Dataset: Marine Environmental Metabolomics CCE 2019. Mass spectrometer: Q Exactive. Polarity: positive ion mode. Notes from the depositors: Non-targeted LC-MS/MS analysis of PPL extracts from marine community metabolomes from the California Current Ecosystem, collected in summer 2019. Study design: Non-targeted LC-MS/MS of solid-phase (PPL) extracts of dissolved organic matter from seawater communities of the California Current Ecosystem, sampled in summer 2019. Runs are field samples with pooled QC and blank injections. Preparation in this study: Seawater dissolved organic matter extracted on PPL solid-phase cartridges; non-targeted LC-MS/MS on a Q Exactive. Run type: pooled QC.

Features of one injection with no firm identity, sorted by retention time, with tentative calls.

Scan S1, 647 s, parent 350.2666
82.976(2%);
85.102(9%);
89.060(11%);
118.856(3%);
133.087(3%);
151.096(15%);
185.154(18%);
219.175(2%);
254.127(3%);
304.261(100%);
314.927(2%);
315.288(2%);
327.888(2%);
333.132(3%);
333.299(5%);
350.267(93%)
Tentative composition C19H37NNaO3+. This ion alone may not settle the call. Confidence 0.65.
Peaks:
  85.102: C6H13+
  185.154: C11H21O2+ (C8H16NNaO lost)
  304.261: C18H35NNaO+ (CH2O2 lost)
  350.267: C19H37NNaO3+ precursor

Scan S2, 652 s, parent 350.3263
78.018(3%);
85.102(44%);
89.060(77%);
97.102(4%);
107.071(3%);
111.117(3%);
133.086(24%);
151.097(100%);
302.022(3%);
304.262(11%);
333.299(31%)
Tentatively 2-[2-(2-tridecoxyethoxy)ethoxy]ethanol, CCCCCCCCCCCCCOCCOCCOCCO or a related isomer (C19H40O4, [M+NH4]+). Class: Organooxygen compounds. Confidence 0.57.
Possible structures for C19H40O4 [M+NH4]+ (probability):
  2-[2-(2-tridecoxyethoxy)ethoxy]ethanol, CCCCCCCCCCCCCOCCOCCOCCO 0.57
  not listed 0.43
Peaks:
  85.102: C6H13+
  151.097: C6H15O4+ (C13H29N lost)

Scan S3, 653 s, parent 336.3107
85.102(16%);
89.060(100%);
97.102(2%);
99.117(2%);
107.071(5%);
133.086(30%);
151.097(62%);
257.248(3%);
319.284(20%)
Likely Triethylene Glycol Monododecyl Ether, CCCCCCCCCCCCOCCOCCOCCO or a close isomer (C18H38O4, [M+NH4]+). Class: Organooxygen compounds. Confidence 0.72.
Possible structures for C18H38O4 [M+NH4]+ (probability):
  Triethylene Glycol Monododecyl Ether, CCCCCCCCCCCCOCCOCCOCCO 0.72
  2-[2-[2-(10-methylundecoxy)ethoxy]ethoxy]ethanol, CC(C)CCCCCCCCCOCCOCCOCCO 0.06
  2-[2-[2-(3-methylundecoxy)ethoxy]ethoxy]ethanol, CCCCCCCCC(C)CCOCCOCCOCCO 0.05
  2-[2-[2-(9-methylundecoxy)ethoxy]ethoxy]ethanol, CCC(C)CCCCCCCCOCCOCCOCCO 0.04
  2-[2-[2-(5-methylundecoxy)ethoxy]ethoxy]ethanol, CCCCCCC(C)CCCCOCCOCCOCCO 0.03
  not listed 0.10
Peaks:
  85.102: C6H13+
  107.071: C4H11O3+
  151.097: C6H15O4+ (C12H27N lost)
  319.284: C18H39O4+ (NH3 lost)

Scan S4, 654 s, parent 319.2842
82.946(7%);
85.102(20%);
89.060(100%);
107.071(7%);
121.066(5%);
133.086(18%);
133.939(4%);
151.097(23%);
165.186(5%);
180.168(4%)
Likely Triethylene Glycol Monododecyl Ether, CCCCCCCCCCCCOCCOCCOCCO or a close isomer (C18H38O4, [M+H]+). Class: Organooxygen compounds. Confidence 0.79.
Possible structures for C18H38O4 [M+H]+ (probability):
  Triethylene Glycol Monododecyl Ether, CCCCCCCCCCCCOCCOCCOCCO 0.79
  not listed 0.21
Peaks:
  85.102: C6H13+
  107.071: C4H11O3+
  151.097: C6H15O4+ (C12H24 lost)

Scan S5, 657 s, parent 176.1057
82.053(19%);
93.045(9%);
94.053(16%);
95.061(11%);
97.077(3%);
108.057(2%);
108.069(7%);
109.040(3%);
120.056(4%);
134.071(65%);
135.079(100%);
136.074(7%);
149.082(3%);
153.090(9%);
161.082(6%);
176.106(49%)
Small ions: 134.071 C7H8N3+. No formula scored well. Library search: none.

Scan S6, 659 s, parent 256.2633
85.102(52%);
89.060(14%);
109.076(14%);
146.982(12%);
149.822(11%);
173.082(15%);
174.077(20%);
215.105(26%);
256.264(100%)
Composition C16H34NO+; not identified further.

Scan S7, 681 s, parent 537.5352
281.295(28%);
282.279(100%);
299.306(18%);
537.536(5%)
Likely N-[2-(hexadecanoylamino)ethyl]hexadecanamide, CCCCCCCCCCCCCCCC(=O)NCCNC(=O)CCCCCCCCCCCCCCC or a close isomer (C34H68N2O2, [M+H]+). Class: Fatty Acyls. Confidence 0.73.
Possible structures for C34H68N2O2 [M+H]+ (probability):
  N-[2-(hexadecanoylamino)ethyl]hexadecanamide, CCCCCCCCCCCCCCCC(=O)NCCNC(=O)CCCCCCCCCCCCCCC 0.73
  2-hexyl-N-[2-(2-hexyldecanoylamino)ethyl]decanamide, CCCCCCCCC(CCCCCC)C(=O)NCCNC(=O)C(CCCCCC)CCCCCCCC 0.04
  not listed 0.23
Peaks:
  281.295: C18H37N2+
  282.279: C18H36NO+
  299.306: C18H39N2O+
  537.536: C34H69N2O2+ precursor

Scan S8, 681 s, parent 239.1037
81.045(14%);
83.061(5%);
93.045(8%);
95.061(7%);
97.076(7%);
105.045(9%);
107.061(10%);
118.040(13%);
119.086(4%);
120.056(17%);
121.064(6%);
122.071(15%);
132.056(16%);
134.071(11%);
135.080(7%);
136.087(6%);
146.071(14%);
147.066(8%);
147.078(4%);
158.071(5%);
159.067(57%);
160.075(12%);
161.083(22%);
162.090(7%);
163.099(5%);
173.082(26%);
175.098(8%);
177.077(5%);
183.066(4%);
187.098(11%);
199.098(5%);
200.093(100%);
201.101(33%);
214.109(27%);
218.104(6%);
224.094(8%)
Small ions: 163.099 C8H11N4+, 161.083 C8H9N4+, 159.067 C8H7N4+, 158.071 C9H8N3+, 132.056 C7H6N3+, 122.071 C6H8N3+, 118.040 C6H4N3+, 107.061 C6H7N2+, 105.045 C6H5N2+, 97.076 C5H9N2+, 95.061 C5H7N2+, 93.045 C5H5N2+, 81.045 C4H5N2+. Formula candidates: C12H11N6+ (score 0.39, explains 80%). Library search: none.

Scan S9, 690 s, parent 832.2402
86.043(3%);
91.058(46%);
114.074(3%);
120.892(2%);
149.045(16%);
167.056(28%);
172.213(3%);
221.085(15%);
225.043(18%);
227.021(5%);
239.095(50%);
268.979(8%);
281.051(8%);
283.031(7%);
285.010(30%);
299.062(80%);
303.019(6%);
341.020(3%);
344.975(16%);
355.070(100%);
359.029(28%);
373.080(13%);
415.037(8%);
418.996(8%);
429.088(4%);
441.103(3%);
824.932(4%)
Reads as siloxane background ion. Confidence 0.95.

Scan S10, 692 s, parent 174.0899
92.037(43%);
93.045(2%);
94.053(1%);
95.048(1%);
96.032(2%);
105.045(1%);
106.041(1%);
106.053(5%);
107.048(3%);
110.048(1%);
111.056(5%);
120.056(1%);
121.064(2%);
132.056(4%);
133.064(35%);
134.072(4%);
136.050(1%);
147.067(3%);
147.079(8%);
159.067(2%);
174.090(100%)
Losses from the precursor: HCN to 147.079. Small ions: 147.067 C7H7N4+, 134.072 C7H8N3+, 132.056 C7H6N3+. No formula scored well. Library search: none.

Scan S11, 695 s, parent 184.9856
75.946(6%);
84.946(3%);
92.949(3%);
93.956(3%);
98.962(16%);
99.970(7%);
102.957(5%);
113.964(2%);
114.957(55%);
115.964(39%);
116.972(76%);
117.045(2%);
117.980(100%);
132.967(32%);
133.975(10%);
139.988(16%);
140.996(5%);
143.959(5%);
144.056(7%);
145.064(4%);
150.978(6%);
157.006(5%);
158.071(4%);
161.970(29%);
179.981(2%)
Reads as inorganic or metal-containing ion. Confidence 0.80.

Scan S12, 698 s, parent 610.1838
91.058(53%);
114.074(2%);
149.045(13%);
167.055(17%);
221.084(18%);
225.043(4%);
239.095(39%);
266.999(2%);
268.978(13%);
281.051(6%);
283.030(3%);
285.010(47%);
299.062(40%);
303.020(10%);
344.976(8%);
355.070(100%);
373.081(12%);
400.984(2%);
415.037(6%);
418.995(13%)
Reads as siloxane background ion. Confidence 0.95.

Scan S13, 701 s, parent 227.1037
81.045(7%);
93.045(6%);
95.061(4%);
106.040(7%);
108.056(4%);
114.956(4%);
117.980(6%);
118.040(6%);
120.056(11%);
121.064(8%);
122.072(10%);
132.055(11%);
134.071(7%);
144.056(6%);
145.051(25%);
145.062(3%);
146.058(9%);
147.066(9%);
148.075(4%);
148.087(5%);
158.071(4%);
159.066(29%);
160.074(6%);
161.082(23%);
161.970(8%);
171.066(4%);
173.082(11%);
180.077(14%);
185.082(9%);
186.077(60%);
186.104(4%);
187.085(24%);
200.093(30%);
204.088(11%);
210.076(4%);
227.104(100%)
Tentative composition C11H11N6+. Confidence 0.59.
Peaks:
  81.045: C4H5N2+ (C7H6N4 lost)
  93.045: C5H5N2+ (C6H6N4 lost)
  95.061: C5H7N2+ (C6H4N4 lost)
  106.040: C5H4N3+ (C6H7N3 lost)
  108.056: C5H6N3+ (C6H5N3 lost)
  118.040: C6H4N3+ (C5H7N3 lost)
  120.056: C6H6N3+ (C5H5N3 lost)
  121.064: C6H7N3+•
  122.072: C6H8N3+ (C5H3N3 lost)
  132.055: C7H6N3+ (C4H5N3 lost)
  134.071: C7H8N3+ (C4H3N3 lost)
  144.056: C8H6N3+ (C3H5N3 lost)
  145.051: C7H5N4+ (C4H6N2 lost)
  146.058: C7H6N4+•
  147.066: C7H7N4+ (C4H4N2 lost)
  158.071: C9H8N3+ (C2H3N3 lost)
  159.066: C8H7N4+ (C3H4N2 lost)
  161.082: C8H9N4+ (C3H2N2 lost)
  171.066: C9H7N4+ (C2H4N2 lost)
  173.082: C9H9N4+ (C2H2N2 lost)
  185.082: C10H9N4+ (CH2N2 lost)
  186.077: C9H8N5+ (C2H3N lost)
  200.093: C10H10N5+ (HCN lost)
  227.104: C11H11N6+ precursor

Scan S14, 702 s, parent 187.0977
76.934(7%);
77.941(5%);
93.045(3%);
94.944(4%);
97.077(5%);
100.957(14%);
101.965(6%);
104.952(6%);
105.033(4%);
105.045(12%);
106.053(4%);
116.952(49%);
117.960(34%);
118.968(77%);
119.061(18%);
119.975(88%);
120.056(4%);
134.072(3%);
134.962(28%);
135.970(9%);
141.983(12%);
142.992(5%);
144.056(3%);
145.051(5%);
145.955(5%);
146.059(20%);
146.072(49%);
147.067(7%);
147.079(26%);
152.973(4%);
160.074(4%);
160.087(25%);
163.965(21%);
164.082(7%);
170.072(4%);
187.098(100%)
Tentative composition C10H11N4+. Some main peaks are unassigned, so the spectrum may be mixed.

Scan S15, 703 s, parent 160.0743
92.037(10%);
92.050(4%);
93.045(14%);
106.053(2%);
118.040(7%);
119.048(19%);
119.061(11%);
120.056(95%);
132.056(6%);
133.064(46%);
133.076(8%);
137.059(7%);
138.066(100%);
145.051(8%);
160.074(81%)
Losses from the precursor: HCN to 133.064. Small ions: 145.051 C7H5N4+, 132.056 C7H6N3+, 120.056 C6H6N3+, 119.061 C7H7N2+, 118.040 C6H4N3+, 93.045 C5H5N2+. No formula scored well. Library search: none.

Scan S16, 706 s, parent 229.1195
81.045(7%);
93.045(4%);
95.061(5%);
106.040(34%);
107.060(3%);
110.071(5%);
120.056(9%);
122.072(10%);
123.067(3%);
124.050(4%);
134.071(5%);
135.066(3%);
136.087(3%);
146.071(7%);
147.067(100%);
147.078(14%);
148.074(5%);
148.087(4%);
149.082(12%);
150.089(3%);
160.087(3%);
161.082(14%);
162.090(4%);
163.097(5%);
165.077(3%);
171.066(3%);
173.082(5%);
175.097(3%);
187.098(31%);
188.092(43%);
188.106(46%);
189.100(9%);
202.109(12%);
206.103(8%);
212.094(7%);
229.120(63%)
Tentative composition C11H13N6+. Confidence 0.57.
Peaks:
  81.045: C4H5N2+ (C7H8N4 lost)
  95.061: C5H7N2+ (C6H6N4 lost)
  106.040: C5H4N3+ (C6H9N3 lost)
  110.071: C5H8N3+ (C6H5N3 lost)
  120.056: C6H6N3+ (C5H7N3 lost)
  122.072: C6H8N3+ (C5H5N3 lost)
  134.071: C7H8N3+ (C4H5N3 lost)
  146.071: C8H8N3+ (C3H5N3 lost)
  147.067: C7H7N4+ (C4H6N2 lost)
  149.082: C7H9N4+ (C4H4N2 lost)
  161.082: C8H9N4+ (C3H4N2 lost)
  163.097: C8H11N4+ (C3H2N2 lost)
  173.082: C9H9N4+ (C2H4N2 lost)
  187.098: C10H11N4+ (CH2N2 lost)
  188.106: C10H12N4+•
  202.109: C10H12N5+ (HCN lost)
  212.094: C11H10N5+ (NH3 lost)
  229.120: C11H13N6+ precursor
